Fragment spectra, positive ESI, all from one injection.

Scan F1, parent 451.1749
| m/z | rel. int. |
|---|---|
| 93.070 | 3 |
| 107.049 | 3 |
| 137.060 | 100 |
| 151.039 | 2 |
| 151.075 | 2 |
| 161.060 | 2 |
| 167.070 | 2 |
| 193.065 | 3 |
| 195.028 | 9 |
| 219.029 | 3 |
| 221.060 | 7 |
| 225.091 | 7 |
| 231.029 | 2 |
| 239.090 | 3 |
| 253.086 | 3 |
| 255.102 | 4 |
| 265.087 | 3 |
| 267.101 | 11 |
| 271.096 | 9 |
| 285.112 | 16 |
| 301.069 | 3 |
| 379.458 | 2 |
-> C26H27O7+; most likely C26H26O7 as [M+H]+. No structure assigned. Estimated probability 0.85. Observed at 490 s.
Ranked candidates for C26H26O7 [M+H]+: COc1cc(C2Oc3cc(OCCO)c4c(c3CC2O)CCc2cc(O)ccc2-4)ccc1O 39%; not listed 61%
Peak assignments: 285.112: C17H17O4+ loss of C9H10O3; 271.096: C16H15O4+ loss of C10H12O3; 267.101: C17H15O3+ loss of C9H12O4; 225.091: C15H13O2+; 221.060: C15H9O2+; 195.028: C9H7O5+; 137.060: C8H9O2+

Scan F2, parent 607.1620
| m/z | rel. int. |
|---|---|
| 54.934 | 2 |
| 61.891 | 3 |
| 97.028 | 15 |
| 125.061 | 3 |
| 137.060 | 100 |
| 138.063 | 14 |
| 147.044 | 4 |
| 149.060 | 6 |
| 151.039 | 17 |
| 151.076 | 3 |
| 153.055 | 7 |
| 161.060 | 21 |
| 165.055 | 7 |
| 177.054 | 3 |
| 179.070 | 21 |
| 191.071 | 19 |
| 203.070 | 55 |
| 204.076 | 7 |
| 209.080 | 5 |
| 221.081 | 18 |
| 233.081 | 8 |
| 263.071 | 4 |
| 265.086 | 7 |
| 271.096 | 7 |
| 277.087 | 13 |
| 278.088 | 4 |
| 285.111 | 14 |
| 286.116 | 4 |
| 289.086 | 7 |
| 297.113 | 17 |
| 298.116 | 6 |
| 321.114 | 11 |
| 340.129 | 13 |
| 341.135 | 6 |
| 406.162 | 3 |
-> [M+Na]+ of C26H32O15; a weak lead is COc1cc(OC2OC(CO)C(O)C(O)C2OC2OCC(O)(COC(=O)c3ccc(O)c(OC)c3)C2O)ccc1O or something close to it. Likely class: Tannins. This ion alone may not settle the call. Estimated probability 0.51. Observed at 499 s.
Peak assignments: 321.114: C11H22NaO9+; 297.113: C18H17O4+; 289.086: C19H13O3+; 285.111: C17H17O4+; 277.087: C18H13O3+; 271.096: C16H15O4+; 265.086: C17H13O3+; 233.081: C13H13O4+; 221.081: C12H13O4+; 209.080: C11H13O4+; 203.070: C12H11O3+; 191.071: C11H11O3+; 179.070: C10H11O3+; 165.055: C9H9O3+; 161.060: C10H9O2+; 153.055: C8H9O3+; 151.039: C8H7O3+; 149.060: C9H9O2+; 137.060: C8H9O2+; 97.028: C5H5O2+

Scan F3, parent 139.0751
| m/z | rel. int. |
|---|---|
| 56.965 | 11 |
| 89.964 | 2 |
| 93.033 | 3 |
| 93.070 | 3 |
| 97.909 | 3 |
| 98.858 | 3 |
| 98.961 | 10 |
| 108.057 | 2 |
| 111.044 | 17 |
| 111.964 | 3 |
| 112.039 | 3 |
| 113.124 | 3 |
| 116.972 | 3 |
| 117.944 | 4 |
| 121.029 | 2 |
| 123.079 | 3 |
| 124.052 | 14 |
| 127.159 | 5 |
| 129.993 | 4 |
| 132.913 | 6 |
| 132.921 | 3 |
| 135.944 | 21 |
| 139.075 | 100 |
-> C8H11O2+; most likely C8H10O2 as [M+H]+. No structure assigned. Observed at 493 s.

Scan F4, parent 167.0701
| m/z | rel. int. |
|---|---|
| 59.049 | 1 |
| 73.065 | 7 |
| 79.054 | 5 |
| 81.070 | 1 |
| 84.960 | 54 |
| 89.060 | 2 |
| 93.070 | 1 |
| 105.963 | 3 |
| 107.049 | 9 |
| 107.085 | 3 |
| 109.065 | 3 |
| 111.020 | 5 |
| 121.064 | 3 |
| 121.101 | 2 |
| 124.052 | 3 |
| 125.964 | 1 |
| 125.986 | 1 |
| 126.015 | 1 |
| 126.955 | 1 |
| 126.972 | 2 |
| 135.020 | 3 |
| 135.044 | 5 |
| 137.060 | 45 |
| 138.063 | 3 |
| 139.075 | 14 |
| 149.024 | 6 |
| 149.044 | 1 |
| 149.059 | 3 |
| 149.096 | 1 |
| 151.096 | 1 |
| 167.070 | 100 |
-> C9H11O3+; most likely C9H10O3 as [M+H]+. No structure assigned. Estimated probability 0.74. Observed at 494 s.
Ranked candidates for C9H10O3 [M+H]+: COC(C(=O)O)c1ccccc1 16%; not listed 84%
Peak assignments: 167.070: C9H11O3+ precursor; 149.059: C9H9O2+ loss of H2O; 139.075: C8H11O2+ loss of CO; 137.060: C8H9O2+ loss of CH2O; 135.044: C8H7O2+ loss of CH4O; 121.064: C8H9O+ loss of CH2O2; 109.065: C7H9O+ loss of C2H2O2; 107.049: C7H7O+ loss of C2H4O2; 79.054: C6H7+ loss of C3H4O3

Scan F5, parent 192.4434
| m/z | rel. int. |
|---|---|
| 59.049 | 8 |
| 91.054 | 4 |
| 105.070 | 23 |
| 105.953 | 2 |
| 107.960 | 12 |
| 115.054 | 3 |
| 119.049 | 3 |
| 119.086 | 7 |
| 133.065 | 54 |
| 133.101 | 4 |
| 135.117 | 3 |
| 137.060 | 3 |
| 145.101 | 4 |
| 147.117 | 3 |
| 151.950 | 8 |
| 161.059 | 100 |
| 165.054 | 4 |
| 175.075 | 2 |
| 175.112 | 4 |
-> Formula: undetermined. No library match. Observed at 494 s.

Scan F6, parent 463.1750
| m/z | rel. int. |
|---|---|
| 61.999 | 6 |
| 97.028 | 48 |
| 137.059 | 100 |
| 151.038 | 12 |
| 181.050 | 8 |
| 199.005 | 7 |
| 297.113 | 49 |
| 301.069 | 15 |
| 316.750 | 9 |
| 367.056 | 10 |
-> Ion formula probably C27H27O7+. This ion alone may not settle the call. Estimated probability 0.84. Observed at 496 s.
Peak assignments: 301.069: C16H13O6+ loss of C11H14O; 297.113: C18H17O4+ loss of C9H10O3; 181.050: C9H9O4+; 151.038: C8H7O3+; 137.059: C8H9O2+; 97.028: C5H5O2+

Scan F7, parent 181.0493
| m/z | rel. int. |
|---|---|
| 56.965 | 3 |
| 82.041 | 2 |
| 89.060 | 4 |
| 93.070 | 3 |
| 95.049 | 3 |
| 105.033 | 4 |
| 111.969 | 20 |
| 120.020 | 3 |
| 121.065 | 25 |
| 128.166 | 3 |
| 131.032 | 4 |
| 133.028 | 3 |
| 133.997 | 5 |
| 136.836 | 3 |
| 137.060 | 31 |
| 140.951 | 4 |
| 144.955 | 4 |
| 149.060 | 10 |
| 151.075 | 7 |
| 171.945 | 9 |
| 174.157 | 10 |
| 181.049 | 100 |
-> The ion is C9H9O4+. May be an in-source fragment. Observed at 493 s.

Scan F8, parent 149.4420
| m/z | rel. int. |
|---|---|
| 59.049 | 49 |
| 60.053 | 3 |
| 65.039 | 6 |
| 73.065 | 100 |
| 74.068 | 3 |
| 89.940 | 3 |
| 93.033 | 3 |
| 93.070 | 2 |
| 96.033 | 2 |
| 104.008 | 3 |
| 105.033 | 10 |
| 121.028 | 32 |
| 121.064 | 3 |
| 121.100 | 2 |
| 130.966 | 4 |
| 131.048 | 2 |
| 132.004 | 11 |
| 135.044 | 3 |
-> Formula: undetermined. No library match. Observed at 497 s.

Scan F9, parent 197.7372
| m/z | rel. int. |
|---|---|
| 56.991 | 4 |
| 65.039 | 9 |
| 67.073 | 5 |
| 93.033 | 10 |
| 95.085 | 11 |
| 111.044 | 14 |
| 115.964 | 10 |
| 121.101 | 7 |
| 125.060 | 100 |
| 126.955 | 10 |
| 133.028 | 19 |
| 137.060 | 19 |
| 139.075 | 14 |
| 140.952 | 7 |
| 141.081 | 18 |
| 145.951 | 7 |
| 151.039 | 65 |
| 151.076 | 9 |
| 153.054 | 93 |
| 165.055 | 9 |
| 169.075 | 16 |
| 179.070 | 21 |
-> Formula: undetermined. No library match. Observed at 493 s.

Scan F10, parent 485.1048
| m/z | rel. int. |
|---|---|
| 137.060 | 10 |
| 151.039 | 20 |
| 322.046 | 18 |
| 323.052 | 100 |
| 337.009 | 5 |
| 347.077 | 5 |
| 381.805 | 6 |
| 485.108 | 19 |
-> [M+Na]+ of C22H22O11; a weak lead is Tectoridin, COc1c(OC2OC(CO)C(O)C(O)C2O)cc2occ(-c3ccc(O)cc3)c(=O)c2c1O or something close to it. Estimated probability 0.52. Observed at 499 s.
Ranked candidates for C22H22O11 [M+Na]+: Tectoridin, COc1c(OC2OC(CO)C(O)C(O)C2O)cc2occ(-c3ccc(O)cc3)c(=O)c2c1O 52%; COOc1ccc(-c2coc3cc(OC4OC(CO)C(O)C(O)C4O)cc(O)c3c2=O)cc1 4%; COc1ccc(-c2coc3c(OC4OC(CO)C(O)C(O)C4O)c(O)ccc3c2=O)cc1O 3%; COc1cc(O)c2c(=O)c(-c3ccc(O)cc3OC3OC(CO)C(O)C(O)C3O)coc2c1 3%; not listed 38%
Peak assignments: 485.108: C22H22NaO11+ precursor; 347.077: C17H15O8+ loss of C5H7NaO3; 323.052: C16H12NaO6+ loss of C6H10O5; 151.039: C8H7O3+; 137.060: C8H9O2+

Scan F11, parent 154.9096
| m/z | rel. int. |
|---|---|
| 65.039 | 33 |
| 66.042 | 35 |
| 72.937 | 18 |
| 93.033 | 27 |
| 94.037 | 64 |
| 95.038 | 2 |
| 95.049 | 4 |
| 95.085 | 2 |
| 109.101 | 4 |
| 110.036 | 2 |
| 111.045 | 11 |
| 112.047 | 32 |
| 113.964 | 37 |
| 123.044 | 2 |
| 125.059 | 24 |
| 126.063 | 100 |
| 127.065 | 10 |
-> Formula: undetermined. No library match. Observed at 497 s.

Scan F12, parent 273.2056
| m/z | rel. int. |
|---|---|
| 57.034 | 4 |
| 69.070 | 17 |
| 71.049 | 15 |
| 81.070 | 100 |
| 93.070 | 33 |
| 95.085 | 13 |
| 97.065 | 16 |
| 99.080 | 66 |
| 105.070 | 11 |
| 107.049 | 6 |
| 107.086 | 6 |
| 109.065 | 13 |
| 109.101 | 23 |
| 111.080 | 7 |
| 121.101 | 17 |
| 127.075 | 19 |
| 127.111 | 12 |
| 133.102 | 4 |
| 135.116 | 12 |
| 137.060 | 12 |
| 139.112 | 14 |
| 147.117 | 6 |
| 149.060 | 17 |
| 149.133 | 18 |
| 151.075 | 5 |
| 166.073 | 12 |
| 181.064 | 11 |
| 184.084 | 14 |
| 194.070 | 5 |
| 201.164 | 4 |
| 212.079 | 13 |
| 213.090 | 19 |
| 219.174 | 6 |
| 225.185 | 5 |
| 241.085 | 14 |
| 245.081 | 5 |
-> C15H29O4+; most likely C15H28O4 as [M+H]+. No structure assigned. Estimated probability 0.85. Observed at 491 s.
Peak assignments: 225.185: C14H25O2+ loss of CH4O2; 219.174: C15H23O+ loss of 3 H2O; 201.164: C15H21+ loss of H8O4; 149.133: C11H17+ loss of C4H12O4; 147.117: C11H15+ loss of C4H14O4; 139.112: C9H15O+ loss of C6H14O3; 137.060: C8H9O2+ loss of C7H20O2; 135.116: C10H15+ loss of C5H14O4; 133.102: C10H13+ loss of C5H16O4; 127.111: C8H15O+ loss of C7H14O3; 127.075: C7H11O2+ loss of C8H18O2; 121.101: C9H13+ loss of C6H16O4; 111.080: C7H11O+ loss of C8H18O3; 109.101: C8H13+ loss of C7H16O4; 109.065: C7H9O+ loss of C8H20O3; 107.086: C8H11+ loss of C7H18O4; 107.049: C7H7O+ loss of C8H22O3; 105.070: C8H9+ loss of C7H20O4; 99.080: C6H11O+ loss of C9H18O3; 97.065: C6H9O+ loss of C9H20O3; 95.085: C7H11+ loss of C8H18O4; 93.070: C7H9+ loss of C8H20O4; 81.070: C6H9+ loss of C9H20O4; 71.049: C4H7O+; 69.070: C5H9+; 57.034: C3H5O+

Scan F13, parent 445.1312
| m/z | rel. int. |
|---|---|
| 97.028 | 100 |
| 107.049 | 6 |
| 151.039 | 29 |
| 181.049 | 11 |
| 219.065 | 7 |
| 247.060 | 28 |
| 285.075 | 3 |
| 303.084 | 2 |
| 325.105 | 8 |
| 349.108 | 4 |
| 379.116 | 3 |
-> Ion formula probably C19H25O12+. Estimated probability 0.80. Observed at 498 s.
Peak assignments: 247.060: C13H11O5+ loss of C6H14O7; 219.065: C12H11O4+; 181.049: C9H9O4+; 151.039: C8H7O3+; 107.049: C7H7O+; 97.028: C5H5O2+

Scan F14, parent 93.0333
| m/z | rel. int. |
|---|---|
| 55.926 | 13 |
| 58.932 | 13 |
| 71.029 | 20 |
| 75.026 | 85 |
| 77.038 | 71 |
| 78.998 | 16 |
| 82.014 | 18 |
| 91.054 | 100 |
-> The ion is C6H5O+. This ion alone may not settle the call. Observed at 495 s.

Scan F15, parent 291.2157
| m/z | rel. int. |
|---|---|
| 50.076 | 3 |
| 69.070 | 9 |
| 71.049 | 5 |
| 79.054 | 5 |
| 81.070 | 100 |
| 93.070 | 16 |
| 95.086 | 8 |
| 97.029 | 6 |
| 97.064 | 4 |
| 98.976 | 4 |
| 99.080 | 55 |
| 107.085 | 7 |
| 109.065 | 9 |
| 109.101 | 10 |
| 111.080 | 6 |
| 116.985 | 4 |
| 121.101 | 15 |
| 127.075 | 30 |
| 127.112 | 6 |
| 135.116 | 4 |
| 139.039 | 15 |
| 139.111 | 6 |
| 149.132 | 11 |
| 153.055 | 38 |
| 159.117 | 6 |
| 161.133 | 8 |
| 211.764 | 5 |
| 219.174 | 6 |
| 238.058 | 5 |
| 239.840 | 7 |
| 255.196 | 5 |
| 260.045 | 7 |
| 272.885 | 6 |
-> C15H31O5+; most likely C15H30O5 as [M+H]+. No structure assigned. Estimated probability 0.87. Observed at 501 s.
Peak assignments: 255.196: C15H27O3+ loss of 2 H2O; 219.174: C15H23O+ loss of H8O4; 161.133: C12H17+ loss of C3H14O5; 159.117: C12H15+ loss of C3H16O5; 149.132: C11H17+ loss of C4H14O5; 139.111: C9H15O+ loss of C6H16O4; 135.116: C10H15+ loss of C5H16O5; 127.112: C8H15O+ loss of C7H16O4; 127.075: C7H11O2+ loss of C8H20O3; 121.101: C9H13+ loss of C6H18O5; 111.080: C7H11O+ loss of C8H20O4; 109.101: C8H13+ loss of C7H18O5; 109.065: C7H9O+ loss of C8H22O4; 107.085: C8H11+ loss of C7H20O5; 99.080: C6H11O+ loss of C9H20O4; 97.064: C6H9O+ loss of C9H22O4; 97.029: C5H5O2+ loss of C10H26O3; 95.086: C7H11+ loss of C8H20O5; 93.070: C7H9+ loss of C8H22O5; 81.070: C6H9+; 79.054: C6H7+; 71.049: C4H7O+; 69.070: C5H9+

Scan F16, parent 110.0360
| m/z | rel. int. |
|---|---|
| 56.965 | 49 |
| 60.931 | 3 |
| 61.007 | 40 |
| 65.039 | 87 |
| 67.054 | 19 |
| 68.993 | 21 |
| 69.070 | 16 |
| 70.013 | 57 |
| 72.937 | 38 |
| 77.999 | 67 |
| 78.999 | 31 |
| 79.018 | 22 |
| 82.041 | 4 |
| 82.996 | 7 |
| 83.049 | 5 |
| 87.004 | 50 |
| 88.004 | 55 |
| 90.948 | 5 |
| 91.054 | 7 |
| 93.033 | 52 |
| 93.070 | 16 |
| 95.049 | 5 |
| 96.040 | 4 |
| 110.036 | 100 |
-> Low-mass fragments fit 93.033 C6H5O+, 79.018 C5H3O+, 65.039 C5H5+. Formula: undetermined. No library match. Observed at 499 s.

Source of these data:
Listed for the study as a whole: Aspergillaceae sp., Meruliaceae sp.
Mass spectrometer: Q Exactive Plus
Preparation in this study: Swabs extracted in ethanol, dried and reconstituted in 5% acetonitrile/water with 0.1% formic acid; wood shavings (20 mg) extracted in 50/50 methanol/water overnight; reversed-phase LC-MS/MS on Q Exactive Plus.
Sample metadata: extract: 50/50 methanol/water; material: unwetted wood shavings
Study: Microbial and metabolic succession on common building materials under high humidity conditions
Tags: metabolomics, built environment, wood
Repository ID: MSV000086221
